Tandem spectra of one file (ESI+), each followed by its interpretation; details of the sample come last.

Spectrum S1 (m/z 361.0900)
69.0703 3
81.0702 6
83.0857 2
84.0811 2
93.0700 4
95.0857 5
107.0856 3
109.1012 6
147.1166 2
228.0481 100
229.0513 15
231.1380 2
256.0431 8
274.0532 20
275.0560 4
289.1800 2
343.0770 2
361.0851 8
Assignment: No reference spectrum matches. Tentative formulas, best first: C18H16F2N2O2P+, score 0.68. The first would be C18H15F2N2O2P as [M+H]+. Small ions: 109.1012 C8H13+, 95.0857 C7H11+, 81.0702 C6H9+. Retention time: 3.5 min.

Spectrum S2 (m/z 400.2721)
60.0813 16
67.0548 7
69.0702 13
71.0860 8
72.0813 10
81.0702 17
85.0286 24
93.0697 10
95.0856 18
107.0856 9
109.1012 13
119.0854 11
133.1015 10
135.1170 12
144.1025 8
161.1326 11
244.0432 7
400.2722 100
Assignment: C21H38NO6+; most likely C21H37NO6 as [M+H]+. No structure assigned. Estimated probability 0.86. Retention time: 3.5 min.
Fragment ions: 400.2722: C21H38NO6+ precursor | 161.1326: C12H17+ | 144.1025: C7H14NO2+ | 135.1170: C10H15+ | 133.1015: C10H13+ | 119.0854: C9H11+ | 109.1012: C8H13+ | 107.0856: C8H11+ | 95.0856: C7H11+ | 93.0697: C7H9+ | 85.0286: C4H5O2+ | 81.0702: C6H9+ | 72.0813: C4H10N+ | 71.0860: C5H11+ | 69.0702: C5H9+ | 67.0548: C5H7+ | 60.0813: C3H10N+

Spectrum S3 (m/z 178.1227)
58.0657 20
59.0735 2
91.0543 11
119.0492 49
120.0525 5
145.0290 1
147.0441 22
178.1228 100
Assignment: C11H16NO+; most likely C11H16NO as [M]+. No structure assigned. Estimated probability 0.73. Retention time: 3.4 min.
Ranked candidates for C11H16NO [M]+: (2-formylphenyl)methyl-trimethylazanium, C[N+](C)(C)Cc1ccccc1C=O: 0.31 | trimethyl(phenacyl)azanium, C[N+](C)(C)CC(=O)c1ccccc1: 0.18 | (3-formylphenyl)methyl-trimethylazanium, C[N+](C)(C)Cc1cccc(C=O)c1: 0.11 | something else: 0.40
Fragment ions: 178.1228: C11H16NO+ precursor | 119.0492: C8H7O+ | 91.0543: C7H7+ | 58.0657: C3H8N+

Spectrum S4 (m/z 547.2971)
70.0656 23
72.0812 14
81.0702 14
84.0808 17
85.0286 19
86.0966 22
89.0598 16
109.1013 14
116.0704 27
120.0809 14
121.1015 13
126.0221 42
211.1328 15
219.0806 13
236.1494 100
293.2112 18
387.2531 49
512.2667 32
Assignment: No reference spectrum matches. No confident formula. Small ions: 121.1015 C9H13+, 120.0809 C8H10N+, 116.0704 C5H10NO2+, 109.1013 C8H13+, 89.0598 C4H9O2+, 86.0966 C5H12N+, 85.0286 C4H5O2+, 84.0808 C5H10N+, 81.0702 C6H9+, 72.0812 C4H10N+, 70.0656 C4H8N+. Possible markers: 89.0598 (polyethylene glycol unit), 86.0966 (leucine or isoleucine immonium), 84.0808 (lysine or pipecolate immonium). Retention time: 3.4 min.

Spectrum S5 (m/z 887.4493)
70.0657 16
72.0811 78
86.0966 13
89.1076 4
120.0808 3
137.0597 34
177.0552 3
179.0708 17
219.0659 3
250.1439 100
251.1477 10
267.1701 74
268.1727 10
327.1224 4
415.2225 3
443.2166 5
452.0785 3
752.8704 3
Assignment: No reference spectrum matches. No confident formula. Small ions: 86.0966 C5H12N+, 72.0811 C4H10N+, 70.0657 C4H8N+. Possible markers: 70.0657 (proline immonium). Retention time: 3.6 min.

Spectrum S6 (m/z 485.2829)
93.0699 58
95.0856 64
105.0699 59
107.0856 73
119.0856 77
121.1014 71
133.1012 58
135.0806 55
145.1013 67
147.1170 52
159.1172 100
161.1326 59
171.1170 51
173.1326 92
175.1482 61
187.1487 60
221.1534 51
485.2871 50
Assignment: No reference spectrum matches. Tentative formulas, best first: C28H41N2O3S+, score 0.08. Small ions: 173.1326 C13H17+, 171.1170 C13H15+, 161.1326 C12H17+, 159.1172 C12H15+, 147.1170 C11H15+, 145.1013 C11H13+, 133.1012 C10H13+, 121.1014 C9H13+, 119.0856 C9H11+, 107.0856 C8H11+, 105.0699 C8H9+, 95.0856 C7H11+, 93.0699 C7H9+. Retention time: 3.7 min.

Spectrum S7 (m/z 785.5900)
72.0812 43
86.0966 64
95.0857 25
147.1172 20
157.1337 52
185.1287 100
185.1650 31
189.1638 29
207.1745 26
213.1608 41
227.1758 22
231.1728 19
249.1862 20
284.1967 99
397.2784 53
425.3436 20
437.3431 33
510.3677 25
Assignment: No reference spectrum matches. No confident formula. Small ions: 147.1172 C11H15+, 95.0857 C7H11+, 86.0966 C5H12N+, 72.0812 C4H10N+. Possible markers: 86.0966 (leucine or isoleucine immonium). Retention time: 3.6 min.

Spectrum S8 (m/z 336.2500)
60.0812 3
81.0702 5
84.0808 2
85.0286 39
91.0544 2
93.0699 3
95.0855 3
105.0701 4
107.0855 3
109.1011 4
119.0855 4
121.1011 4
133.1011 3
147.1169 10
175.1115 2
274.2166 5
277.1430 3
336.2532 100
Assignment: Tentative composition C20H34NO3+. Estimated probability 0.76. Retention time: 3.4 min.
Fragment ions: 336.2532: C20H34NO3+ precursor | 274.2166: C18H28NO+ | 175.1115: C12H15O+ | 147.1169: C11H15+ | 133.1011: C10H13+ | 121.1011: C9H13+ | 119.0855: C9H11+ | 109.1011: C8H13+ | 107.0855: C8H11+ | 105.0701: C8H9+ | 95.0855: C7H11+ | 93.0699: C7H9+ | 91.0544: C7H7+ | 85.0286: C4H5O2+ | 84.0808: C5H10N+ | 81.0702: C6H9+ | 60.0812: C3H10N+

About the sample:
Source: Mus musculus
Acquired on: Q Exactive
Preparation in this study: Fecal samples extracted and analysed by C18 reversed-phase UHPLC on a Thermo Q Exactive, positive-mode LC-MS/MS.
Material: feces
Time: day 4 of sleep disruption
Strain: C57BL/6N
Medium: regular chow diet
Latitude and longitude as deposited: 42.06 N, 87.67 W
Method: C18 RP UHPLC, Q Exactive, positive mode
Treatment: control (no sleep disruption)
Data set: ONR MouseStudy
Keywords: Sleep Disruption
